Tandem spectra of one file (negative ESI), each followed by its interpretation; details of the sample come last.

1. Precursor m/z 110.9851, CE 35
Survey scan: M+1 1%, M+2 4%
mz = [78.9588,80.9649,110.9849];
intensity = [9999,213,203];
annotation = ["O3P- metaphosphate","","CH4O4P- precursor"]
-> Likely Methyl dihydrogen phosphate, COP(=O)(O)O (CH5O4P, [M-H]-). Confidence 0.81. Elutes at 57 s.
Chance of each structure for CH5O4P [M-H]-: 0.81 Methyl dihydrogen phosphate, COP(=O)(O)O | 0.19 not listed

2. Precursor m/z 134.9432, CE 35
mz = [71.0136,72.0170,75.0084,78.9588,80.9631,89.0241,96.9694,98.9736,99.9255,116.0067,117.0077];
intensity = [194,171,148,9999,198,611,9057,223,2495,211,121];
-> Reads as inorganic or metal-containing ion. Confidence 0.80. The spectrum may be mixed. Elutes at 59 s.

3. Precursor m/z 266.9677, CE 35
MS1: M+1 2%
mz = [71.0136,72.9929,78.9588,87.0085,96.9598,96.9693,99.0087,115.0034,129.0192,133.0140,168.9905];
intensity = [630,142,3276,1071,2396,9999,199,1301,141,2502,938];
annotation = ["C3H3O2-","","O3P-","C3H3O3-","","H2O4P-","","","","","C3H6O6P-"]
-> Ion formula probably C3H9O10P2-. Confidence 0.66. Elutes at 59 s.
Chance of each structure for C3H10O10P2 [M-H]-: 0.14 (1,2-dihydroxy-3-phosphonooxypropyl) dihydrogen phosphate, O=P(O)(O)OCC(O)C(O)OP(=O)(O)O | 0.09 O=P(O)(O)OCC(O)(O)COP(=O)(O)O (in silico) | 0.77 not listed

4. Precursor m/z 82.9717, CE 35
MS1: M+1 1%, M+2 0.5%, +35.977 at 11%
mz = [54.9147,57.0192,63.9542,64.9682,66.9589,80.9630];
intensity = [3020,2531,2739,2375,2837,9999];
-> Reads as inorganic or metal-containing ion. Confidence 0.80. Elutes at 59 s.

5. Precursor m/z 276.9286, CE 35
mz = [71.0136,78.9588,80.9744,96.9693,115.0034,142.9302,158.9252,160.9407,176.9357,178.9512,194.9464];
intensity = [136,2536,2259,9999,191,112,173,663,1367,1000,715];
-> Reads as inorganic or metal-containing ion. Confidence 0.80. Elutes at 59 s.

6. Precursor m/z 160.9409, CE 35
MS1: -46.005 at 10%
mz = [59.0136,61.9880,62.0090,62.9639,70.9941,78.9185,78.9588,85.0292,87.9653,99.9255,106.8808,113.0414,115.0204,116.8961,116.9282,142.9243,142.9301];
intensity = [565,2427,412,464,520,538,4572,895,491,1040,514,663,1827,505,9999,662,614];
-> Reads as inorganic or metal-containing ion. Confidence 0.80. Elutes at 59 s.

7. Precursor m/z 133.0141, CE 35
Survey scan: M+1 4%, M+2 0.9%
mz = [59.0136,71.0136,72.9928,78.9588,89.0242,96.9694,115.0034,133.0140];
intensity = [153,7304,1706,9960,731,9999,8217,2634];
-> Ion formula C4H5O5-; adduct and structure open. Some main peaks are unassigned, so the spectrum may be mixed. Elutes at 60 s.

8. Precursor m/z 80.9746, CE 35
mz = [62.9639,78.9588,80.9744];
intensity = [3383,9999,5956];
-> Ion formula H2O3P-; adduct and structure open. Possibly formed in the source. Elutes at 60 s.

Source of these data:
Species: Homo sapiens
Mass spectrometer: Thermo Fusion Tribrid Orbitrap
Preparation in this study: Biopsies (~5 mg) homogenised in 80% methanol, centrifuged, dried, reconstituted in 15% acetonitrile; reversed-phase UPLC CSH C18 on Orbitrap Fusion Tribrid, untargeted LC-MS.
This injection: treatment: before FMT-AID; clinical group: ulcerative colitis; material: colon biopsy; chromatography: Reversed phase; ACQUITY UPLC CSH C18 (100 x 1 mm, 1.7 um); sample source: Biopsy
Data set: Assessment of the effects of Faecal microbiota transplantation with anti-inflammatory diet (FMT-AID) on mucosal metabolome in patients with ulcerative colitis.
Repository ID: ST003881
